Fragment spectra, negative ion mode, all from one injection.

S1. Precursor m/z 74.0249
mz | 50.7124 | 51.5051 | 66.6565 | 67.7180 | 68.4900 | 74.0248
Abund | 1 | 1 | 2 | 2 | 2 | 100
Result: Composition C2H4NO2-; not identified further. May be an in-source fragment. Eluted at 8.4 min. CE 40.

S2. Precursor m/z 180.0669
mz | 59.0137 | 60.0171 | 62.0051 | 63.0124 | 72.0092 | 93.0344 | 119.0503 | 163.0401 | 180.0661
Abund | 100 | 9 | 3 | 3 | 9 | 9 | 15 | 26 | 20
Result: Small ions: 93.0344 C6H5O-, 72.0092 C2H2NO2-, 59.0137 C2H3O2-. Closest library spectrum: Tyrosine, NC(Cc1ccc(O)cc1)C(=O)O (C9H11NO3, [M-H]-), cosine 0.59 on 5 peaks; too weak to name it. The spectrum may be mixed. Eluted at 8.3 min. CE 40.

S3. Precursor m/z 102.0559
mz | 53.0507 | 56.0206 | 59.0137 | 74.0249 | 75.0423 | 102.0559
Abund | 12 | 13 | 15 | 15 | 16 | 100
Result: C4H8NO2-; most likely C4H9NO2 as [M-H]-. No structure assigned. The spectrum may be mixed. Eluted at 8.3 min. CE 40.

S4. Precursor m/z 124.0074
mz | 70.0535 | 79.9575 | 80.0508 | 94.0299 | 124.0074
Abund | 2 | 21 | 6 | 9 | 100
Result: [M-H]- of C2H7NO3S; probably Taurine, NCCS(=O)(=O)O or a near isomer. The spectrum may be mixed. Eluted at 8.4 min. CE 40.
Ranked candidates for C2H7NO3S [M-H]-: Taurine, NCCS(=O)(=O)O, p=0.43; dimethylsulfamic acid, CN(C)S(=O)(=O)O, p=0.04; other, p=0.53

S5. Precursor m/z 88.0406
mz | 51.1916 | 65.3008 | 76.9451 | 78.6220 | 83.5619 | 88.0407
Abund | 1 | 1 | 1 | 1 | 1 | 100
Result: Composition C3H6NO2-; not identified further. A better scan would help confirm this. Eluted at 8.3 min. CE 40.

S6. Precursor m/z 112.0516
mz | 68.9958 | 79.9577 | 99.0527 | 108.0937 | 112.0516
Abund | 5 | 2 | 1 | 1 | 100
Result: Tentative composition C4H6N3O-. Eluted at 8.4 min. CE 40.

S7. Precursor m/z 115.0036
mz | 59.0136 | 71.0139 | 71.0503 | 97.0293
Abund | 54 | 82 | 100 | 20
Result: Composition C4H3O4-; not identified further. The spectrum may be mixed. Eluted at 8.3 min. CE 40.
Peak assignments: 71.0139 C3H3O2- (CO2 lost); 59.0136 C2H3O2- (C2O2 lost)

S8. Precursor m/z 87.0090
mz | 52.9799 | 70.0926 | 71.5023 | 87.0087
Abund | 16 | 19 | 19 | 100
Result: Composition C3H3O3-; not identified further. A better scan would help confirm this. Eluted at 8.4 min. CE 40.

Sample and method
Sample origin: Homo sapiens
Instrument: Thermo Q Exactive Plus Orbitrap
Preparation in this study: CD163 magnetic bead isolation of myeloid cells, dried, reconstituted in 50% acetonitrile; HILIC XBridge Amide column, Q Exactive Plus, positive/negative polarity switching, m/z 70-850.
Clinical group: glioblastoma
Material: peripheral blood myeloid cells
Sample: chromatography: HILIC; Water''s Xbridge amide (100 x 3mm, 3.5 um); treatment: PBMC
Title: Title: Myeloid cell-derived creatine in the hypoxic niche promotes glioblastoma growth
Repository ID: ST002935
